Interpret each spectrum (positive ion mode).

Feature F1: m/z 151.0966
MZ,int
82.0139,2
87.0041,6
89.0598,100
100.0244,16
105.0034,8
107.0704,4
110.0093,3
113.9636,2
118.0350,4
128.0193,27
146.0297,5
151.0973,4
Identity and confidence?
Likely Triethylene glycol, OCCOCCOCCO (C6H14O4, [M+H]+). Likely class: Organooxygen compounds. tR 0.7 min.
Structure candidates for C6H14O4 [M+H]+, most likely first: Triethylene glycol, OCCOCCOCCO: 0.80; something else: 0.20
Peak assignments: 89.0598: C4H9O2+ (*CCOCCO); 107.0704: C4H11O3+ (C2H4O lost); 151.0973: C6H15O4+ (precursor)

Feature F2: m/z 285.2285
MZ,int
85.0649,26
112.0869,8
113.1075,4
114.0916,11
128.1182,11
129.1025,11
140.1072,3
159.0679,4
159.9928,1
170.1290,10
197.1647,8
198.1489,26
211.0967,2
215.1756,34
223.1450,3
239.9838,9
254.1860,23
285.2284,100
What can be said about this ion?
Ion formula probably C14H29N4O2+. tR 3.2 min.
Peak assignments: 85.0649: C5H9O+; 112.0869: C5H10N3+; 113.1075: C6H13N2+; 114.0916: C6H12NO+; 128.1182: C6H14N3+; 129.1025: C6H13N2O+; 140.1072: C8H14NO+; 170.1290: C8H16N3O+; 197.1647: C11H21N2O+ (C3H8N2O lost); 198.1489: C11H20NO2+ (C3H9N3 lost); 215.1756: C11H23N2O2+ (C3H6N2 lost); 254.1860: C13H24N3O2+ (CH5N lost); 285.2284: C14H29N4O2+ (precursor)

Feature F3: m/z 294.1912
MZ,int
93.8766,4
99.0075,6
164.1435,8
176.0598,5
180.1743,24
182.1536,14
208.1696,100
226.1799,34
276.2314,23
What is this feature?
Ranked ion formulas (unconfirmed): C13H28NO6+ (score 0.89, explains 77%). Assuming C13H28NO6+: main product ions: 182.1536 C11H20NO+, 180.1743 C12H22N+, 164.1435 C11H18N+, 99.0075 C4H3O3+. tR 4.7 min.

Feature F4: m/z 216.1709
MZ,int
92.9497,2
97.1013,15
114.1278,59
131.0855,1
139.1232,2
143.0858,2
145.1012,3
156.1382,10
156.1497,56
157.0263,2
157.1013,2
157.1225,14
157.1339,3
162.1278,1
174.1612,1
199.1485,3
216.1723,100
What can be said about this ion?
Losses from the precursor: C2H4O2 to 156.1497. By mass alone: 157.1225 C9H17O2+, 156.1497 C8H18N3+, 156.1382 C9H18NO+, 114.1278 C7H16N+, 97.1013 C7H13+. Ranked ion formulas (unconfirmed): C10H22N3O2+ (score 0.41, explains 71%). tR 5.4 min.

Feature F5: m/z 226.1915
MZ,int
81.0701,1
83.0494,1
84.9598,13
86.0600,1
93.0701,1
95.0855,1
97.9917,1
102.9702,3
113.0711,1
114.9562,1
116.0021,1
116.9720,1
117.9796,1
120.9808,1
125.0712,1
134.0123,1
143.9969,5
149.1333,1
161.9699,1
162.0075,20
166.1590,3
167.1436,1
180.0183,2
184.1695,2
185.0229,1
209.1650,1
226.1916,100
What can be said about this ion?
By mass alone: 166.1590 C11H20N+, 86.0600 C4H8NO+, 83.0494 C5H7O+. tR 5.7 min.

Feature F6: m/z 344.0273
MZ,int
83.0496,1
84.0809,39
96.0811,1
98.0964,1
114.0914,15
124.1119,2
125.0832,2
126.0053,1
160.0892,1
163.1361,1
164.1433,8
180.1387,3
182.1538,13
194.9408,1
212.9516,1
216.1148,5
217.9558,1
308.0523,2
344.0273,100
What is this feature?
By mass alone: 114.0914 C6H12NO+, 84.0809 C5H10N+. Commonly read as 84.0809 (lysine or pipecolate immonium), though other structures fit. tR 5.9 min.

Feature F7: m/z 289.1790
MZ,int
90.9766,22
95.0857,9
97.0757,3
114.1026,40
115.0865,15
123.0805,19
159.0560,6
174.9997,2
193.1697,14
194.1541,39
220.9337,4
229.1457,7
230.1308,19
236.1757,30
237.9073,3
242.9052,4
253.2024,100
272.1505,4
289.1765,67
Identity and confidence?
Losses from the precursor: HCl to 253.2024. By mass alone: 123.0805 C8H11O+, 115.0865 C5H11N2O+, 114.1026 C5H12N3+, 95.0857 C7H11+. Ranked ion formulas (unconfirmed): C13H26ClN4O+ (score 0.09, explains 72%). tR 6.3 min.

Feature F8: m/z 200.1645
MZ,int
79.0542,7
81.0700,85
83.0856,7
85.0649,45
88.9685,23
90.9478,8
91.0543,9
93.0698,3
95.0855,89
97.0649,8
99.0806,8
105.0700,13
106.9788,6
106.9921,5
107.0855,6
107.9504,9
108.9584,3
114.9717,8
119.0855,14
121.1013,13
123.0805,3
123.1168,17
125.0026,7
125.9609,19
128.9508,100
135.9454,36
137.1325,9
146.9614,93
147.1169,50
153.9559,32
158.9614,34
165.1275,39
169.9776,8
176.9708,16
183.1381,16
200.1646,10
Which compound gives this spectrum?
Ion formula C11H22NO2+; adduct and structure open. tR 6.3 min.
Peak assignments: 79.0542: C6H7+; 81.0700: C6H9+; 83.0856: C6H11+; 85.0649: C5H9O+; 91.0543: C7H7+; 95.0855: C7H11+; 97.0649: C6H9O+; 99.0806: C6H11O+; 105.0700: C8H9+ (C3H13NO2 lost); 107.0855: C8H11+ (C3H11NO2 lost); 119.0855: C9H11+ (C2H11NO2 lost); 121.1013: C9H13+ (C2H9NO2 lost); 123.1168: C9H15+ (C2H7NO2 lost); 137.1325: C10H17+ (CH5NO2 lost); 147.1169: C11H15+ (2 H2O + NH3 lost); 165.1275: C11H17O+ (H2O + NH3 lost); 183.1381: C11H19O2+ (NH3 lost); 200.1646: C11H22NO2+ (precursor)

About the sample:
Source given for the study: environmental samples
MS platform: Q Exactive
Sample metadata: setting: oxycline; extract: solid phase extraction (PPL), methanol; method: C18 reverse phase, Q Exactive, positive ESI; material: dissolved organic matter from seawater (PPL extract)
Project: Lab ETNP 2017 and 2018
Keywords: DOM, marine metabolomes
